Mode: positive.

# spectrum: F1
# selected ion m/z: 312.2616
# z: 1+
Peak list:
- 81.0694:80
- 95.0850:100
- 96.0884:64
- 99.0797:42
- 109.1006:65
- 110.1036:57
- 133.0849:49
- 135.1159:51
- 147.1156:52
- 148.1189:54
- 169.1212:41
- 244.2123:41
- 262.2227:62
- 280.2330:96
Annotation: The ion is C19H35O3+. The selected precursor is its M+1 isotope peak. Eluted at 4.4 min. Collision energy 27.

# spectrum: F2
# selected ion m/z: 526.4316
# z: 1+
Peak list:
- 89.0592:81
- 133.0851:100
- 177.1109:28
- 184.0718:3
- 185.0751:2
- 186.0766:2
- 195.1214:2
- 221.1368:6
- 239.1473:6 [C10H23O6+]
- 256.2616:44 [C16H34NO+]
- 283.1725:6 [C12H27O7+]
- 297.1667:3
- 327.1987:51 [C14H31O8+]
- 341.3015:4
Annotation: Ion formula probably C27H60NO8+. Likely class: Organooxygen compounds. Estimated probability 0.75. Eluted at 4.3 min. Collision energy 27.

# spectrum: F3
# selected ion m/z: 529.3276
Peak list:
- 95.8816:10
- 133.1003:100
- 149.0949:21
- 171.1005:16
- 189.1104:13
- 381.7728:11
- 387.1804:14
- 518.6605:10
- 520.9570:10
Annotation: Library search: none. Tentative formulas, best first: C30H45N2O6+, score 0.30. Low-mass fragments fit 171.1005 C9H15O3+, 149.0949 C10H13O+, 133.1003 C10H13+. Eluted at 4.3 min. Collision energy 27.

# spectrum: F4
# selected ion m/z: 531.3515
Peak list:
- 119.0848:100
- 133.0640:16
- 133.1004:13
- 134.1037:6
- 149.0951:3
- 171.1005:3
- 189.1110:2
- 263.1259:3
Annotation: Ion formula probably C31H48NO6+. The selected precursor is its M+1 isotope peak. Estimated probability 0.81. The spectrum may be mixed. Eluted at 4.3 min. Collision energy 27.

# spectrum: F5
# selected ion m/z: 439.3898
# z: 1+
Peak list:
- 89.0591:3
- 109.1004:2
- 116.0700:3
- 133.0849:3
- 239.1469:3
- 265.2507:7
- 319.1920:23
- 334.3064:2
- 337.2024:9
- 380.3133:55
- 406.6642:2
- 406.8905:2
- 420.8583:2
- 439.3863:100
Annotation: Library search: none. Formula: undetermined. Precursor loses C3H9N to 380.3133. Low-mass fragments fit 89.0591 C4H9O2+. Eluted at 4.3 min. Collision energy 27.

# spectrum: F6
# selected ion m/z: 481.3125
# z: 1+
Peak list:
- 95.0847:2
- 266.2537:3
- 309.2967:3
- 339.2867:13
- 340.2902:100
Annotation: The ion is C23H47NO7P+. The selected precursor is its M+1 isotope peak. Eluted at 4.3 min. Collision energy 27.

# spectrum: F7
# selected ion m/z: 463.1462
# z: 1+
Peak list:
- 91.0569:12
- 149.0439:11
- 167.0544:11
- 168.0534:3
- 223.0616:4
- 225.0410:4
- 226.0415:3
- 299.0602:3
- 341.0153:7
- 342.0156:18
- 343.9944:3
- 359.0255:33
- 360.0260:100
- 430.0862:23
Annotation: Likely siloxane background ion. Estimated probability 0.95. Eluted at 4.2 min. Collision energy 27.

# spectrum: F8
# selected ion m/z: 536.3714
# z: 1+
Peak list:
- 86.0958:3
- 184.0720:100 [C5H15NO4P+]
- 247.2401:5 [C18H31+]
- 256.2617:3
- 257.2650:4
- 258.2687:3
- 265.2506:10 [C18H33O+]
- 339.2868:11 [C21H39O3+]
- 518.3591:2
- 536.3665:3 [C27H55NO7P+ precursor]
Annotation: Ion C27H55NO7P+, likely [M+H]+ of C27H54NO7P; structure open. Likely class: Glycerophospholipids. Estimated probability 0.94. Eluted at 4.3 min. Collision energy 27.

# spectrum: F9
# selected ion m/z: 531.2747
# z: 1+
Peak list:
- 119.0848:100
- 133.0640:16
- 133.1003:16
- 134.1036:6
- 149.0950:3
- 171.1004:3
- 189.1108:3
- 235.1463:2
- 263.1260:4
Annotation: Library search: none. Tentative formulas, best first: C33H39O6+, score 0.76. If C33H39O6+: peaks explained: 133.1003 C10H13+, 133.0640 C9H9O+, 119.0848 C9H11+. Eluted at 4.4 min. Collision energy 27.

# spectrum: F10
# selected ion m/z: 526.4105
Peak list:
- 89.0592:78
- 133.0851:100
- 177.1109:26
- 186.0764:3
- 195.1211:3
- 197.0790:3
- 221.1368:6
- 239.1468:7 [C10H23O6+]
- 256.2616:65 [C16H34NO+]
- 283.1728:8
- 297.1673:5 [C16H25O5+]
- 327.1989:50
- 341.3034:3
- 526.4068:92 [C30H56NO6+ precursor]
Annotation: Ion formula probably C30H56NO6+. The call may need more than this one scan. Estimated probability 0.60. The spectrum may be mixed. Eluted at 4.2 min. Collision energy 27.

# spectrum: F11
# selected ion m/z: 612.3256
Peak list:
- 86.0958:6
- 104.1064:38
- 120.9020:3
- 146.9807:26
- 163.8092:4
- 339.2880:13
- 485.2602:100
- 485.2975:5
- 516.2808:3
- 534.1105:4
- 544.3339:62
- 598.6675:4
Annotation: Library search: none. Formula: undetermined. Low-mass fragments fit 104.1064 C5H14NO+, 86.0958 C5H12N+. Possible markers: 104.1064 (choline). Eluted at 4.3 min. Collision energy 27.

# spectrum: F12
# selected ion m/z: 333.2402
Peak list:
- 85.1007:28 [C6H13+]
- 89.0591:5
- 113.8959:2
- 117.0899:5 [C6H13O2+]
- 135.0017:3
- 144.1045:2
- 144.8121:2
- 208.7822:2
- 333.2374:100 [C19H34NaO3+ precursor]
Annotation: Ion C19H34NaO3+, likely [M+Na]+ of C19H34O3; structure open. Likely class: Fatty Acyls. This ion alone may not settle the call. Estimated probability 0.73. Eluted at 4.2 min. Collision energy 27.

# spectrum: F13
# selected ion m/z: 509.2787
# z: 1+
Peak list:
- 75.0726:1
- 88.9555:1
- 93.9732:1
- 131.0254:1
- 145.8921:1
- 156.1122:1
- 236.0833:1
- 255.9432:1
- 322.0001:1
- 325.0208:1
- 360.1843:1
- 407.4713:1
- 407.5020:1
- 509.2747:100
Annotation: Ion formula probably C29H43NaO4P+. This ion alone may not settle the call. Eluted at 4.2 min. Collision energy 27.

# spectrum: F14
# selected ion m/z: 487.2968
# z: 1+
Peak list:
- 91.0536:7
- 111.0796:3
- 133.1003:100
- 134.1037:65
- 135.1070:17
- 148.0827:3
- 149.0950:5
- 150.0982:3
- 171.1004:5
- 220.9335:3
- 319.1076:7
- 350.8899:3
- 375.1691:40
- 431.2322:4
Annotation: The ion is C29H41O6+. The selected precursor is its M+2 isotope peak. Eluted at 4.2 min. Collision energy 27.

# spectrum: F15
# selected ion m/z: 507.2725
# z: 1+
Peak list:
- 273.1080:1 [C14H18NaO4+]
- 359.1802:3 [C19H28NaO5+]
- 387.1786:1 [C22H27O6+]
- 461.2154:1
- 507.2679:100 [C29H40NaO6+ precursor]
Annotation: Tentatively CCCc1ccc(C2OC(C(O)CO)C3OC(c4ccc(CCC)cc4)OC(CCC)C3O2)cc1 (C29H40O6, [M+Na]+). Estimated probability 0.54. Eluted at 4.3 min. Collision energy 27.
Ranked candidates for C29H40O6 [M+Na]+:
  CCCc1ccc(C2OC(C(O)CO)C3OC(c4ccc(CCC)cc4)OC(CCC)C3O2)cc1: 54%
  not listed: 46%

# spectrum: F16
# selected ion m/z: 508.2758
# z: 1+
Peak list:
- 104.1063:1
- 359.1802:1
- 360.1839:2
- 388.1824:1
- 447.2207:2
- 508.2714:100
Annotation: Tentatively CCCc1ccc(C2OC(C(O)CO)C3OC(c4ccc(CCC)cc4)OC(CCC)C3O2)cc1 (C29H40O6, [M+Na]+). The selected precursor is its M+1 isotope peak. Estimated probability 0.51. Eluted at 4.3 min. Collision energy 27.

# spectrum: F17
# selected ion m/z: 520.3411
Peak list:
- 86.0960:2
- 104.1064:8 [C5H14NO+]
- 184.0720:100 [C5H15NO4P+]
- 502.3262:2
- 520.3351:4 [C26H51NO7P+ precursor]
Annotation: Ion C26H51NO7P+, likely [M+H]+ of C26H50NO7P; structure open. Likely class: Glycerophospholipids. Estimated probability 0.96. Eluted at 4.3 min. Collision energy 27.

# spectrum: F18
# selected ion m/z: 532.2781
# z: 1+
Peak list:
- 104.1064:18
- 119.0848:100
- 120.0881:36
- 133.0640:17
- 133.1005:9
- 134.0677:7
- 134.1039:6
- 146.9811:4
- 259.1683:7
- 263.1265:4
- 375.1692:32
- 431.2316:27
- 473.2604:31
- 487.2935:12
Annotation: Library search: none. Formula: undetermined. Low-mass fragments fit 133.1005 C10H13+, 119.0848 C9H11+, 104.1064 C5H14NO+. Possible markers: 104.1064 (choline). The spectrum may be mixed. Eluted at 4.4 min. Collision energy 27.

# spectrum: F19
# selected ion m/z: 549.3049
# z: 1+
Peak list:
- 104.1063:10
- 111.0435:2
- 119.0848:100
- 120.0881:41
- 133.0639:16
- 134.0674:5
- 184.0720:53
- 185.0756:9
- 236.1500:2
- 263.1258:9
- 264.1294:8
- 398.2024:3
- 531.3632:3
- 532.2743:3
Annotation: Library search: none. Tentative formulas, best first: C24H46N4O8P+, score 0.24. Low-mass fragments fit 119.0848 C9H11+, 104.1063 C5H14NO+. Eluted at 4.3 min. Collision energy 27.

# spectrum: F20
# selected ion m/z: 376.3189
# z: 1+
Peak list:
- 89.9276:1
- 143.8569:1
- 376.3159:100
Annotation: The ion is C22H43NNaO2+. This ion alone may not settle the call. Eluted at 4.3 min. Collision energy 27.

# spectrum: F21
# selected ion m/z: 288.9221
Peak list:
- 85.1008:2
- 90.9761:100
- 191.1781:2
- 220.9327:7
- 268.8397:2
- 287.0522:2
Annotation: Likely inorganic or metal-containing ion. Estimated probability 0.80. Eluted at 4.3 min. Collision energy 27.

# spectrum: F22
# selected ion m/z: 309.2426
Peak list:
- 81.0694:35 [C6H9+]
- 93.0694:67 [C7H9+]
- 95.0486:39 [C6H7O+]
- 95.0848:30 [C7H11+]
- 107.0849:55 [C8H11+]
- 121.1000:31 [C9H13+]
- 125.0954:40 [C8H13O+]
- 133.1006:38 [C10H13+]
- 135.1158:40 [C10H15+]
- 147.1158:39 [C11H15+]
- 151.1107:79 [C10H15O+]
- 161.1314:44 [C12H17+]
- 179.1417:47 [C12H19O+]
- 277.2144:100 [C18H29O2+]
Annotation: A weak lead: FA 18:3;O methyl ester, C19H32O3, [M+H]+. Estimated probability 0.61. Eluted at 4.3 min. Collision energy 27.

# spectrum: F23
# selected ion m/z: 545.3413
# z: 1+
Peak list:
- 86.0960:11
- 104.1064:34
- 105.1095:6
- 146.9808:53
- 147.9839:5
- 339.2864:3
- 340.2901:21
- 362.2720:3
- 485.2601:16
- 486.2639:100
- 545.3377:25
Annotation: The ion is C26H52NNaO7P+. The selected precursor is its M+1 isotope peak. Eluted at 4.2 min. Collision energy 27.

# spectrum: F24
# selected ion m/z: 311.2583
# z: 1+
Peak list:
- 81.0695:55 [C6H9+]
- 95.0850:87 [C7H11+]
- 99.0799:88 [C6H11O+]
- 107.0849:30 [C8H11+]
- 109.1006:48 [C8H13+]
- 121.1003:33 [C9H13+]
- 135.1160:34 [C10H15+]
- 147.1158:100 [C11H15+]
- 153.1262:22 [C10H17O+]
- 165.1263:25 [C11H17O+]
- 209.1156:36
- 243.2089:30 [C18H27+]
- 261.2193:31 [C18H29O+]
- 279.2298:53 [C18H31O2+]
Annotation: A weak lead: FA 18:2;O methyl ester, C19H34O3, [M+H]+. Estimated probability 0.52. Eluted at 4.3 min. Collision energy 27.

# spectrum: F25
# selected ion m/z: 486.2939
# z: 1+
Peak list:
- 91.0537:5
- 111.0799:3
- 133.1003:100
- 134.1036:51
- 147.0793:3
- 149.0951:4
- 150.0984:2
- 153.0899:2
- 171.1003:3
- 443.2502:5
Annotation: Tentatively CCCc1ccc(C2OC(C(O)CO)C3OC(c4ccc(CCC)cc4)OC(CCC)C3O2)cc1 (C29H40O6, [M+H]+). Likely class: Benzene and substituted derivatives. The selected precursor is its M+1 isotope peak. Estimated probability 0.69. Eluted at 4.3 min. Collision energy 27.

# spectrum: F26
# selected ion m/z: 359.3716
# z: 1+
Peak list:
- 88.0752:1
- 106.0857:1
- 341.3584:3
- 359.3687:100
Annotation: The ion is C22H48NO2+. The selected precursor is its M+1 isotope peak. Eluted at 4.3 min. Collision energy 27.

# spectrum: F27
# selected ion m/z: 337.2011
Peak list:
- 79.0536:12 [C6H7+]
- 81.0693:26 [C6H9+]
- 83.0849:21 [C6H11+]
- 85.0642:17 [C5H9O+]
- 93.0692:14 [C7H9+]
- 95.0851:28 [C7H11+]
- 109.0641:18 [C7H9O+]
- 109.1004:23 [C8H13+]
- 111.0798:34 [C7H11O+]
- 133.1003:45 [C10H13+]
- 149.0950:100 [C10H13O+]
- 153.0902:13 [C9H13O2+]
- 171.1004:18 [C9H15O3+]
- 320.3011:16
Annotation: Ion formula probably C19H29O5+. Possibly formed in the source. Estimated probability 0.89. Eluted at 4.2 min. Collision energy 27.

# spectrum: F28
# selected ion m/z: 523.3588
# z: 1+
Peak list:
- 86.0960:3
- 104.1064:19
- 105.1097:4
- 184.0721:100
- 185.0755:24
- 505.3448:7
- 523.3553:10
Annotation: The ion is C26H53NO7P+. Likely class: Glycerophospholipids. The selected precursor is its M+1 isotope peak. Estimated probability 0.98. Eluted at 4.3 min. Collision energy 27.

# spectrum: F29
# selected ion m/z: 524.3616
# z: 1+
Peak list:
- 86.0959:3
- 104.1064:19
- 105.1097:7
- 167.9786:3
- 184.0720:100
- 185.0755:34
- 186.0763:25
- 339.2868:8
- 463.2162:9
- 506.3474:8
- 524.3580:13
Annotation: The ion is C26H53NO7P+. Likely class: Glycerophospholipids. The selected precursor is its M+2 isotope peak. Estimated probability 0.92. Eluted at 4.3 min. Collision energy 27.

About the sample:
Sample origin: Helicoverpa armigera
Mass spectrometer: Thermo Fusion Tribrid Orbitrap
Sample metadata: treatment: artificial diet (control); method: positive mode; time: late response (48 h); material: whole larvae; medium: artificial diet; sample source: Late
Data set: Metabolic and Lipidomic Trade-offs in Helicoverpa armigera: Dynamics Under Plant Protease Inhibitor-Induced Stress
